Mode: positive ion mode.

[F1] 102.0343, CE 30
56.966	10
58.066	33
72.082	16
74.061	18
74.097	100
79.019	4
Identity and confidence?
Formula: undetermined. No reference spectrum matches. The spectrum may be mixed. RT 9.5 min.

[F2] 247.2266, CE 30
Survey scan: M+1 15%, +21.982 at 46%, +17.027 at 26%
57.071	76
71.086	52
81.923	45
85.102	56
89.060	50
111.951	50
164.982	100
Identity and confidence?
C14H31O3+; most likely C14H30O3 as [M+H]+. No structure assigned. RT 8.2 min.
Fragment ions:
- 57.071 = C4H9+
- 71.086 = C5H11+
- 85.102 = C6H13+
Ranked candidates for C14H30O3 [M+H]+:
- 2-(2-decoxyethoxy)ethanol, CCCCCCCCCCOCCOCCO, p=43%
- 2-[2-(7-methylnonoxy)ethoxy]ethanol, CCC(C)CCCCCCOCCOCCO, p=5%
- none of these, p=52%

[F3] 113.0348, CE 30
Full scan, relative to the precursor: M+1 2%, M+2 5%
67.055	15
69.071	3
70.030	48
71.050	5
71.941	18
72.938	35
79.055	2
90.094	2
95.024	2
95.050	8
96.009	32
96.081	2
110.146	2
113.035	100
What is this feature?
C4H5N2O2+; most likely C4H4N2O2 as [M+H]+. No structure assigned. RT 0.9 min.

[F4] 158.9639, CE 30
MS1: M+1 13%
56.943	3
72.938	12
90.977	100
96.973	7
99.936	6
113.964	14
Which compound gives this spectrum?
Likely inorganic or metal-containing ion. RT 0.7 min.

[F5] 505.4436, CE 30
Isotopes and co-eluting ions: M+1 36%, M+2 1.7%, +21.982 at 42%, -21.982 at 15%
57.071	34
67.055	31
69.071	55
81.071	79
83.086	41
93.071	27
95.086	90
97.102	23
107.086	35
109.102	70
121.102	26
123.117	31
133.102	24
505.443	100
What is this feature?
Fragments with one fitting formula: 133.102 C10H13+, 123.117 C9H15+, 121.102 C9H13+, 109.102 C8H13+, 107.086 C8H11+, 97.102 C7H13+, 95.086 C7H11+, 93.071 C7H9+, 83.086 C6H11+, 81.071 C6H9+, 69.071 C5H9+, 67.055 C5H7+, 57.071 C4H9+. Candidate ion formulas, none certain: C29H61O6+ 0.20; C33H61OS+ 0.12. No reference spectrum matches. RT 9.6 min.

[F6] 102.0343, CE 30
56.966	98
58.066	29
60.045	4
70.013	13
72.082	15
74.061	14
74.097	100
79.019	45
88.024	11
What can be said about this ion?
Formula: undetermined. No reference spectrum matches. The spectrum may be mixed. RT 8.7 min.

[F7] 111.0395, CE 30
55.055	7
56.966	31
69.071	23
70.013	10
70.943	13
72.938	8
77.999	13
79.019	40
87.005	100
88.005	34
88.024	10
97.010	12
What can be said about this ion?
Formula: undetermined. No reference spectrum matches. The spectrum may be mixed. RT 5.0 min.

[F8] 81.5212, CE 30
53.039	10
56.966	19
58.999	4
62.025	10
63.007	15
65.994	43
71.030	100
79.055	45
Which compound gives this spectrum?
Formula: undetermined. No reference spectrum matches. The spectrum may be mixed. RT 0.6 min.

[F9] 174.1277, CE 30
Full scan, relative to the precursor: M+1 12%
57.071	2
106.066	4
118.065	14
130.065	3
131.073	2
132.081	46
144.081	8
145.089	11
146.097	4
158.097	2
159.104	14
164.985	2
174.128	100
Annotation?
Likely 2,2,4-Trimethyl-1,2-dihydroquinoline, CC1=CC(C)(C)Nc2ccccc21 (C12H15N, [M+H]+). Class: Quinolines and derivatives. RT 8.7 min.
Fragment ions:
- 57.071 = C4H9+
- 106.066 = C7H8N+ loss of C5H8
- 118.065 = C8H8N+ loss of C4H8
- 130.065 = C9H8N+ loss of C3H8
- 132.081 = C9H10N+ loss of C3H6
- 144.081 = C10H10N+ loss of C2H6
- 145.089 = C10H11N+•
- 146.097 = C10H12N+ loss of C2H4
- 158.097 = C11H12N+ loss of CH4
- 159.104 = C11H13N+•
- 174.128 = C12H16N+ (precursor)
Ranked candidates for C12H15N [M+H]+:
- 2,2,4-Trimethyl-1,2-dihydroquinoline, CC1=CC(C)(C)Nc2ccccc21, p=87%
- none of these, p=13%

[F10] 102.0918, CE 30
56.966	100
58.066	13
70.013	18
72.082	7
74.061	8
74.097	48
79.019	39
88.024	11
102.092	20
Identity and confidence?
Best ion formula, uncertain: C5H12NO+. Possibly formed in the source. The spectrum may be mixed. RT 8.4 min.

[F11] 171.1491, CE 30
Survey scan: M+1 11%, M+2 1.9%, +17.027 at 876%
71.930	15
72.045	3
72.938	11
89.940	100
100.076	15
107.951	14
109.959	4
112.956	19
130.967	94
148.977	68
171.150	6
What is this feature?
Best ion formula, uncertain: C9H19N2O+. Some main peaks are unassigned, so the spectrum may be mixed. RT 0.7 min.

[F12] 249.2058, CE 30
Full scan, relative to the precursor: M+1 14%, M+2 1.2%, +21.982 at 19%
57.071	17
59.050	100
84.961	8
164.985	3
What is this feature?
Candidate ion formulas, none certain: C13H29O4+ 0.77. The first would be C13H28O4 as [M+H]+. Under C13H29O4+: peaks explained: 59.050 C3H7O+, 57.071 C4H9+. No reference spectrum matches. RT 5.7 min.

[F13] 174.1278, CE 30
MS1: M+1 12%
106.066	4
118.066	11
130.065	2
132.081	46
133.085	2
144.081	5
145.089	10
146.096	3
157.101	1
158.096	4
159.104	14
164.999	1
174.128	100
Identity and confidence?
Likely 2,2,4-Trimethyl-1,2-dihydroquinoline, CC1=CC(C)(C)Nc2ccccc21 (C12H15N, [M+H]+). Class: Quinolines and derivatives. RT 9.5 min.
Fragment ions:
- 106.066 = C7H8N+ loss of C5H8
- 118.066 = C8H8N+ loss of C4H8
- 130.065 = C9H8N+ loss of C3H8
- 132.081 = C9H10N+ loss of C3H6
- 144.081 = C10H10N+ loss of C2H6
- 145.089 = C10H11N+•
- 146.096 = C10H12N+ loss of C2H4
- 158.096 = C11H12N+ loss of CH4
- 159.104 = C11H13N+•
- 174.128 = C12H16N+ (precursor)
Ranked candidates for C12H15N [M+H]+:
- 2,2,4-Trimethyl-1,2-dihydroquinoline, CC1=CC(C)(C)Nc2ccccc21, p=87%
- none of these, p=13%

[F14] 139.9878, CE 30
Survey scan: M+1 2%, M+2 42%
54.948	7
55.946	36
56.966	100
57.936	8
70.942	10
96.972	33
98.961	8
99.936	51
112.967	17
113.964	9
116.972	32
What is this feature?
Likely inorganic or metal-containing ion. RT 6.9 min.

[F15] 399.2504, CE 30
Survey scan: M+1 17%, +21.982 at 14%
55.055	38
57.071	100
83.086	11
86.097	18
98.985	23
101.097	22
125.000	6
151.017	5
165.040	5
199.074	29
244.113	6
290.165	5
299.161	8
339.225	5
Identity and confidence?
Fragments with one fitting formula: 101.097 C6H13O+, 86.097 C5H12N+, 83.086 C6H11+, 57.071 C4H9+, 55.055 C4H7+. Formula: undetermined. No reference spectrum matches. RT 8.4 min.

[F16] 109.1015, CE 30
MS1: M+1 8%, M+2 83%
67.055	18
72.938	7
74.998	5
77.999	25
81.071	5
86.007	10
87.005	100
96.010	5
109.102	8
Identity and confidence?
Composition C8H13+; not identified further. A better scan would help confirm this. Some main peaks are unassigned, so the spectrum may be mixed. RT 1.0 min.

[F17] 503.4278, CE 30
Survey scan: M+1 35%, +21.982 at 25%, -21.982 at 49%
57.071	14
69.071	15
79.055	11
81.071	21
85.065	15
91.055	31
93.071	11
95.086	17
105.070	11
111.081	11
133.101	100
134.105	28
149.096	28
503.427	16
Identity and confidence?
Fragments with one fitting formula: 133.101 C10H13+, 111.081 C7H11O+, 105.070 C8H9+, 95.086 C7H11+, 93.071 C7H9+, 91.055 C7H7+, 85.065 C5H9O+, 81.071 C6H9+, 79.055 C6H7+, 69.071 C5H9+, 57.071 C4H9+. Formula: undetermined. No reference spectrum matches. RT 9.6 min.

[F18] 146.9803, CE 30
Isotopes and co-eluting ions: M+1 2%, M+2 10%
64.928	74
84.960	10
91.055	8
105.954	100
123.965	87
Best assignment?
Likely inorganic or metal-containing ion. RT 6.5 min.

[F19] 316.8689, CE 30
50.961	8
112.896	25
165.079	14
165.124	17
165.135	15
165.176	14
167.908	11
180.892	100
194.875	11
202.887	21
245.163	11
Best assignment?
Likely inorganic or metal-containing ion. The spectrum may be mixed. RT 0.8 min.

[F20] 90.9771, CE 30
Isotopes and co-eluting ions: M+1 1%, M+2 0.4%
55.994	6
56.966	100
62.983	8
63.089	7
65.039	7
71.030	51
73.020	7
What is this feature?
Likely inorganic or metal-containing ion. RT 0.7 min.

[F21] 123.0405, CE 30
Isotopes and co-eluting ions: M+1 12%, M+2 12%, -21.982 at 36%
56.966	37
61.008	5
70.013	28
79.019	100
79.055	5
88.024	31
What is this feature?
Reads as magnesium adduct ion (MgC4H7N2O+). RT 9.0 min.

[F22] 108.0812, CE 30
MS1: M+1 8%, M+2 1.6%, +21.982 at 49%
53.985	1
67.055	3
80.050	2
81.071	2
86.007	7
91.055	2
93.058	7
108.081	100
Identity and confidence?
Best ion formula, uncertain: C7H10N+. RT 8.0 min.
Fragment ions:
- 67.055 = C5H7+ loss of C2H3N
- 80.050 = C5H6N+ loss of C2H4
- 81.071 = C6H9+ loss of HCN
- 91.055 = C7H7+ loss of NH3
- 93.058 = C6H7N+•
- 108.081 = C7H10N+ (precursor)

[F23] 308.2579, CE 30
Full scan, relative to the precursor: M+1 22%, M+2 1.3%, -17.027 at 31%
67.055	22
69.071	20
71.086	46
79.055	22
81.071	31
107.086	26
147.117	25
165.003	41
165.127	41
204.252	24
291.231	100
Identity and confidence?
Best ion formula, uncertain: C19H34NO2+. RT 9.3 min.
Fragment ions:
- 67.055 = C5H7+
- 69.071 = C5H9+
- 71.086 = C5H11+
- 79.055 = C6H7+
- 81.071 = C6H9+
- 107.086 = C8H11+
- 147.117 = C11H15+
- 165.127 = C11H17O+

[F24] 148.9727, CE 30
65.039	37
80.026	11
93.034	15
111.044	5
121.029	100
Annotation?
Formula: undetermined. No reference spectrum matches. The spectrum may be mixed. RT 8.8 min.

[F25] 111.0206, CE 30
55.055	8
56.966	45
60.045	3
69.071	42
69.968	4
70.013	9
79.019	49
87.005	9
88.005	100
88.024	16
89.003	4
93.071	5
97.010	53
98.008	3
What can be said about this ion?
Formula: undetermined. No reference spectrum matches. The spectrum may be mixed. RT 8.6 min.

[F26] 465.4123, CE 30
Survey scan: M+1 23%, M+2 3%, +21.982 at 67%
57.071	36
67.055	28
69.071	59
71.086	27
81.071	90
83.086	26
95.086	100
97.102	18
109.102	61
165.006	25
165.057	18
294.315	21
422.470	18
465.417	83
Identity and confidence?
Fragments with one fitting formula: 109.102 C8H13+, 97.102 C7H13+, 95.086 C7H11+, 83.086 C6H11+, 81.071 C6H9+, 71.086 C5H11+, 69.071 C5H9+, 67.055 C5H7+, 57.071 C4H9+. Candidate ion formulas, none certain: C30H57OS+ 0.18. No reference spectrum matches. RT 9.6 min.

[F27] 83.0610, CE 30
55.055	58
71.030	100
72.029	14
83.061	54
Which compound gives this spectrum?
Best ion formula, uncertain: C4H7N2+. The spectrum may be mixed. RT 8.5 min.

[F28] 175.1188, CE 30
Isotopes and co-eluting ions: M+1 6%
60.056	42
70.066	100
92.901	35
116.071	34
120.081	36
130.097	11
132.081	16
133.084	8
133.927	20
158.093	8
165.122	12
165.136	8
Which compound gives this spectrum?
Likely Arginine, NC(N)=NCCCC(N)C(=O)O (C6H14N4O2, [M+H]+). Class: Carboxylic acids and derivatives. RT 0.8 min.
Fragment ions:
- 70.066 = C4H8N+
- 116.071 = C5H10NO2+ from *CCCC(N)C(=O)O
- 130.097 = C5H12N3O+ loss of CH3NO
- 158.093 = C6H12N3O2+ loss of NH3
Ranked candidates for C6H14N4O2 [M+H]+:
- Arginine, NC(N)=NCCCC(N)C(=O)O, p=83%
- none of these, p=17%

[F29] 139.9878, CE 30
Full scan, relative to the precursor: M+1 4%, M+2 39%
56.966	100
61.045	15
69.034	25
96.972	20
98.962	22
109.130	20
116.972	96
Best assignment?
Likely inorganic or metal-containing ion. RT 8.7 min.

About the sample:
Mass spectrometer: Thermo Q Exactive Orbitrap
Sample: run type: pooled QC; method: positive mode, reversed phase; material: Cultured cells; chromatography: Reversed phase; Acquity UPLC HSS T3 (150 x 2.1mm,1.8um)
Title: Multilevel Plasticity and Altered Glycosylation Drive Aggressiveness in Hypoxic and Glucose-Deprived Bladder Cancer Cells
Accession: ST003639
